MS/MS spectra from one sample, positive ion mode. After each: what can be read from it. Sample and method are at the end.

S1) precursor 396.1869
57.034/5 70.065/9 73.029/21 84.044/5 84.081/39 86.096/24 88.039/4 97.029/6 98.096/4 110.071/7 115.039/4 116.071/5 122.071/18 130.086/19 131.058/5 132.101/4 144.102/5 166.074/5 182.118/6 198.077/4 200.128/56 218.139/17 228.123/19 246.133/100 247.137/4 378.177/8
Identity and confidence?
Likely formula C16H29NO10 ([M+H]+, ion C16H30NO10+). Confidence 0.73. It comes off at 25 s.
Peak assignments: 246.133 C11H20NO5+; 228.123 C11H18NO4+; 218.139 C10H20NO4+; 200.128 C10H18NO3+; 182.118 C10H16NO2+; 144.102 C7H14NO2+; 132.101 C6H14NO2+; 130.086 C6H12NO2+; 116.071 C5H10NO2+; 97.029 C5H5O2+; 88.039 C3H6NO2+; 86.096 C5H12N+; 84.081 C5H10N+; 84.044 C4H6NO+; 73.029 C3H5O2+; 70.065 C4H8N+; 57.034 C3H5O+

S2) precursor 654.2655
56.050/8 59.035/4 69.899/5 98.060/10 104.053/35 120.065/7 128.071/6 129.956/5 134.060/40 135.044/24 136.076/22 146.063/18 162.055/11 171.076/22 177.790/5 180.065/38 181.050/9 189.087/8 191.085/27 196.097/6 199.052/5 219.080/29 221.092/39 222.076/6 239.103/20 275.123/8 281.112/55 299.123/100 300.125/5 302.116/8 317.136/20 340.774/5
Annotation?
Small ions: 171.076 C7H11N2O3+, 136.076 C8H10NO+, 128.071 C6H10NO2+, 120.065 C4H10NO3+, 98.060 C5H8NO+, 56.050 C3H6N+. Commonly read as 136.076 (tyrosine immonium), though other structures fit. Formula candidates: C34H44N3O6S2+, score 0.10. It comes off at 29 s.

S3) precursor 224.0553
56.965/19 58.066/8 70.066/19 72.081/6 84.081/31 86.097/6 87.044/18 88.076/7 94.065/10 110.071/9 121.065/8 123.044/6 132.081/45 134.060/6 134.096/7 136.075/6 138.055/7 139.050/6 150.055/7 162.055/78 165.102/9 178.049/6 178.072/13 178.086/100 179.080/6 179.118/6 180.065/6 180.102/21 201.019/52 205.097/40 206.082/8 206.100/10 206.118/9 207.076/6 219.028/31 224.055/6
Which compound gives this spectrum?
Tentative composition C10H10NO5+. The call may need more than this one scan. It comes off at 30 s.

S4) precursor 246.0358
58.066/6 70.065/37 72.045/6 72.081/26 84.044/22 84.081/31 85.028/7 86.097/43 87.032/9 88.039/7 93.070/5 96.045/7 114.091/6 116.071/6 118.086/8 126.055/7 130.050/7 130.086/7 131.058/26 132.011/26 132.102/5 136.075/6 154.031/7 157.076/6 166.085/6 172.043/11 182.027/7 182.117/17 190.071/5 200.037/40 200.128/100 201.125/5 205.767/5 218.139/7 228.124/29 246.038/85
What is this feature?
Small ions: 126.055 C6H8NO2+, 96.045 C5H6NO+, 88.039 C3H6NO2+, 85.028 C4H5O2+, 84.044 C4H6NO+, 72.045 C3H6NO+, 58.066 C3H8N+. Commonly read as 84.044 (glutamate or glutamine fragment), though other structures fit. It comes off at 34 s.

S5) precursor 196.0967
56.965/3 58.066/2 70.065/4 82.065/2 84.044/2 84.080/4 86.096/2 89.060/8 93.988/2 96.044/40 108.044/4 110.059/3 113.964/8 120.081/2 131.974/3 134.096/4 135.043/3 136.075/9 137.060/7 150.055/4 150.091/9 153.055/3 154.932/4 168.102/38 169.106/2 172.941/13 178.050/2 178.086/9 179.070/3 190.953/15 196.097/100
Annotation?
Likely formula C10H13NO3 ([M+H]+, ion C10H14NO3+). Confidence 0.84. It comes off at 36 s.
Peak assignments: 196.097 precursor; 179.070 C10H11O3+ (loss of NH3); 178.086 C10H12NO2+ (loss of H2O); 168.102 C9H14NO2+ (loss of CO); 153.055 C8H9O3+ (loss of C2H5N); 150.091 C9H12NO+ (loss of CH2O2); 150.055 C8H8NO2+ (loss of C2H6O); 137.060 C8H9O2+ (loss of C2H5NO); 136.075 C8H10NO+ (loss of C2H4O2); 135.043 C8H7O2+ (loss of C2H7NO); 134.096 C9H12N+ (loss of CH2O3); 120.081 C8H10N+ (loss of C2H4O3); 110.059 C6H8NO+ (loss of C4H6O2); 108.044 C6H6NO+ (loss of C4H8O2); 96.044 C5H6NO+; 89.060 C4H9O2+; 84.080 C5H10N+; 84.044 C4H6NO+; 82.065 C5H8N+; 70.065 C4H8N+; 58.066 C3H8N+
Chance of each structure for C10H13NO3 [M+H]+: N-Acetyldopamine, CC(=O)NCCc1ccc(O)c(O)c1 0.12; not listed 0.88

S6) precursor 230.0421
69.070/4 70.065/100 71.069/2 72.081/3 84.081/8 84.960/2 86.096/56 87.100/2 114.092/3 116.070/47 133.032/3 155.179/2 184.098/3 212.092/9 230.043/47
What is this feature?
The ion is C10H9NNaO4+. This ion alone may not settle the call. It comes off at 40 s.

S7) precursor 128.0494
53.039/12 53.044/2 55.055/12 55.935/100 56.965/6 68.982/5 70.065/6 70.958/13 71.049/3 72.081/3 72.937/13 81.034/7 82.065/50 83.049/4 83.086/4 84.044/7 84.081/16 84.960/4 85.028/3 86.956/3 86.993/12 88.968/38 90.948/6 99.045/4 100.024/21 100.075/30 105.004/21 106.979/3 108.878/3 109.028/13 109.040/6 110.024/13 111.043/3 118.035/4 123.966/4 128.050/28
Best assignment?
The ion is C9H6N+. This ion alone may not settle the call. It comes off at 41 s.

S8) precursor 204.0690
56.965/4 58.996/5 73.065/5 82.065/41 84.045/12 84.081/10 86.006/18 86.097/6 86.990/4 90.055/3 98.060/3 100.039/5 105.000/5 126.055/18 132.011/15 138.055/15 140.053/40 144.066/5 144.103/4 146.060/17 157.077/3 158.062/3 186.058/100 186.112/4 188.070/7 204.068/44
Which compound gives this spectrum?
Likely formula C8H13NO3S ([M+H]+, ion C8H14NO3S+). Class: Carboxylic acids and derivatives. Confidence 0.81. It comes off at 41 s.
Peak assignments: 204.068 precursor; 186.058 C8H12NO2S+ (loss of H2O); 144.066 C6H10NO3+ (loss of C2H4S); 140.053 C7H10NS+ (loss of CH2O2 + H2O); 138.055 C7H8NO2+ (loss of CH6OS); 132.011 C4H6NO2S+ (loss of C4H8O); 126.055 C6H8NO2+ (loss of C2H6OS); 105.000 C3H5O2S+ (loss of C5H9NO); 100.039 C4H6NO2+; 86.097 C5H12N+; 86.006 C3H4NS+; 84.081 C5H10N+; 84.045 C4H6NO+; 82.065 C5H8N+; 73.065 C4H9O+; 58.996 C2H3S+

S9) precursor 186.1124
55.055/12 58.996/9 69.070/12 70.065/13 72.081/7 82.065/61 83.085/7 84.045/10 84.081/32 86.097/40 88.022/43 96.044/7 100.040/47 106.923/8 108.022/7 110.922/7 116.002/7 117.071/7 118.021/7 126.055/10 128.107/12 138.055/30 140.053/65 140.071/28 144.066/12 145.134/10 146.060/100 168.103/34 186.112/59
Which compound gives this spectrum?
Likely formula C9H15NO3 ([M+H]+, ion C9H16NO3+). Confidence 0.78. It comes off at 42 s.
Peak assignments: 186.112 precursor; 168.103 C9H14NO2+ (loss of H2O); 144.066 C6H10NO3+ (loss of C3H6); 140.071 C7H10NO2+ (loss of C2H6O); 138.055 C7H8NO2+ (loss of C2H8O); 128.107 C7H14NO+ (loss of C2H2O2); 126.055 C6H8NO2+ (loss of C3H8O); 100.040 C4H6NO2+ (loss of C5H10O); 96.044 C5H6NO+ (loss of C4H10O2); 86.097 C5H12N+; 84.081 C5H10N+; 84.045 C4H6NO+; 83.085 C6H11+; 82.065 C5H8N+; 72.081 C4H10N+; 70.065 C4H8N+; 69.070 C5H9+; 55.055 C4H7+
Chance of each structure for C9H15NO3 [M+H]+: Ecgonine, CN1C2CCC1C(C(=O)O)C(O)C2 0.11; CCOC1CC2C(=O)CCCN2O1 0.07; prima-1, O=C1C2CCN(CC2)C1(CO)CO 0.05; not listed 0.77

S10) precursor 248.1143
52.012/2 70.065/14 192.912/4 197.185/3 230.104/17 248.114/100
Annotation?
Tentative composition C11H14N5O2+. Confidence 0.55. It comes off at 44 s.
Peak assignments: 248.114 precursor; 230.104 C11H12N5O+ (loss of H2O); 70.065 C4H8N+
Chance of each structure for C11H15N5O3 [M+H-H2O]+: Galidesivir, N=c1[nH]cnc2c(C3NC(CO)C(O)C3O)c[nH]c12 0.27; not listed 0.73

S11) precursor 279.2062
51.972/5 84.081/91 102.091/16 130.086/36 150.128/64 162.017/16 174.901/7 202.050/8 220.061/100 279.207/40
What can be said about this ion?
Tentative composition C16H27N2O2+. Confidence 0.72. It comes off at 58 s.
Peak assignments: 279.207 precursor; 150.128 C10H16N+; 130.086 C6H12NO2+; 102.091 C5H12NO+; 84.081 C5H10N+

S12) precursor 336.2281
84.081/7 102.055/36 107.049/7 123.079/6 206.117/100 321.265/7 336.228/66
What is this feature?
Likely formula C18H29N3O3 ([M+H]+, ion C18H30N3O3+). Confidence 0.86. It comes off at 76 s.
Peak assignments: 336.228 precursor; 206.117 C12H16NO2+; 107.049 C7H7O+; 102.055 C4H8NO2+; 84.081 C5H10N+
Chance of each structure for C18H29N3O3 [M+H]+: CC(=O)NCCCCNCCCNC(=O)CCc1ccc(O)cc1 (in silico) 0.17; CC(=O)NCCCNCCCCNC(=O)CCc1ccc(O)cc1 (in silico) 0.04; not listed 0.79

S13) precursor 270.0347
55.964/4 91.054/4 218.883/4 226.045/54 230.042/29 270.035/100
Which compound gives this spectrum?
Losses from the precursor: CO2 to 226.045. It comes off at 101 s.

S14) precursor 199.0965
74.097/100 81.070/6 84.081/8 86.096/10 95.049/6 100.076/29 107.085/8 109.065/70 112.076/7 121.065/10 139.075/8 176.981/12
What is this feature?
Small ions: 121.065 C8H9O+, 109.065 C7H9O+, 107.085 C8H11+, 95.049 C6H7O+, 81.070 C6H9+. It comes off at 125 s.

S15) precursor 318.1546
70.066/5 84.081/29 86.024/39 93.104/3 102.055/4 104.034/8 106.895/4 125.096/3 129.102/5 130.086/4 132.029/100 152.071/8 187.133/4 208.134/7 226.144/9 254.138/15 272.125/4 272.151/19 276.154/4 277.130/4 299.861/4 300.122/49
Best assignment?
Losses from the precursor: CH2O2 + H2O to 254.138. Small ions: 152.071 C8H10NO2+, 129.102 C6H13N2O+, 104.034 C3H6NO3+, 86.024 C3H4NO2+, 84.081 C5H10N+, 70.066 C4H8N+. Commonly read as 84.081 (lysine or pipecolate immonium), though other structures fit. It comes off at 132 s.

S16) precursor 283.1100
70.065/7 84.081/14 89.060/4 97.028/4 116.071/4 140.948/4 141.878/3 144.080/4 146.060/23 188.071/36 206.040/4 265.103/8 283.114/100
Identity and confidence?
Small ions: 144.080 C10H10N+, 116.071 C5H10NO2+, 89.060 C4H9O2+, 84.081 C5H10N+, 70.065 C4H8N+. Commonly read as 84.081 (lysine or pipecolate immonium), 70.065 (proline immonium), though other structures fit. Formula candidates: C13H19N2O3S+, score 0.39. It comes off at 139 s.

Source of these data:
Organism or sample type: Mus musculus
MS platform: Q Exactive
Sample: material: stool; method: C18 reverse phase, positive mode, Q Exactive; treatment: BBS (control); sleep: ad libitum; extract: methanol-water (1:1); time: necropsy; strain: C57BL/6N; latitude and longitude as deposited: 42.06 N, 87.67 W
Study: ONR Primary - Stool
